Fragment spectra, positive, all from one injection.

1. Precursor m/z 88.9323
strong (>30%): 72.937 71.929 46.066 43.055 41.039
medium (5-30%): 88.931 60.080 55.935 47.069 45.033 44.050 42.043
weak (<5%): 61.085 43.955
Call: Likely iron adduct ion: FeHO2+. (p = 0.97).

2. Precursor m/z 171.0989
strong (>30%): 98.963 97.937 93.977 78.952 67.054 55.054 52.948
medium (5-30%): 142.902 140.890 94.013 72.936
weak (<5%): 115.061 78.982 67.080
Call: Unknown.

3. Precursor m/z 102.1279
strong (>30%): 102.128 [C6H16N+ (precursor)] 74.097 [C4H12N+] 58.065 [C3H8N+] 46.066 [C2H8N+]
medium (5-30%): 72.080 [C4H10N+] 57.070 [C4H9+] 46.029 44.049 [C2H6N+]
weak (<5%): 87.067 60.052 41.039 [C3H5+]
Call: Likely Triethylamine, CCN(CC)CC (C6H15N, [M+H]+). (p = 0.80).
Possible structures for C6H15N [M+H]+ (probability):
80% Triethylamine, CCN(CC)CC
20% other

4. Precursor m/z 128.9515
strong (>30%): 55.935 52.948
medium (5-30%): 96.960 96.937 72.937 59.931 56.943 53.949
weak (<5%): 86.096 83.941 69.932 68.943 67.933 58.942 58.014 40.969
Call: Reads as inorganic or metal-containing ion. (p = 0.80).

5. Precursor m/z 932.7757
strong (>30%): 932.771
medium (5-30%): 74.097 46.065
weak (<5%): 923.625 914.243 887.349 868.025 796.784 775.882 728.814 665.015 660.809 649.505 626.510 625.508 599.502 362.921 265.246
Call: By mass alone: 74.097 C4H12N+, 46.065 C2H8N+.

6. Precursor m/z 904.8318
strong (>30%): 904.831 [C57H110NO6+ (precursor)] 605.546 [C39H73O4+] 46.066
medium (5-30%): 887.816 606.552 604.537 603.533 [C39H71O4+] 158.963 83.086 [C6H11+]
weak (<5%): 837.029 631.560 603.951 544.048 323.290 121.097 95.086 81.068 57.069
Call: Ion formula probably C57H110NO6+. The call may need more than this one scan. (p = 0.61).

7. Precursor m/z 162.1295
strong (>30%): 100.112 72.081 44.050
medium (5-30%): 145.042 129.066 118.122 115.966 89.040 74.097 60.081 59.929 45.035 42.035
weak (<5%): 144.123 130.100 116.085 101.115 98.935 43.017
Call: By mass alone: 100.112 C6H14N+, 74.097 C4H12N+, 72.081 C4H10N+, 44.050 C2H6N+.

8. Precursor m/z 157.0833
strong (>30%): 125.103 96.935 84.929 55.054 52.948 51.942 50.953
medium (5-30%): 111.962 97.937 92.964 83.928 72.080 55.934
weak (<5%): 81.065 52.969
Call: Reads as inorganic or metal-containing ion. A better scan would help confirm this. (p = 0.78).

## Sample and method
Species: Homo sapiens
Instrument: 6545 Q-TOF LC/MS
Dataset: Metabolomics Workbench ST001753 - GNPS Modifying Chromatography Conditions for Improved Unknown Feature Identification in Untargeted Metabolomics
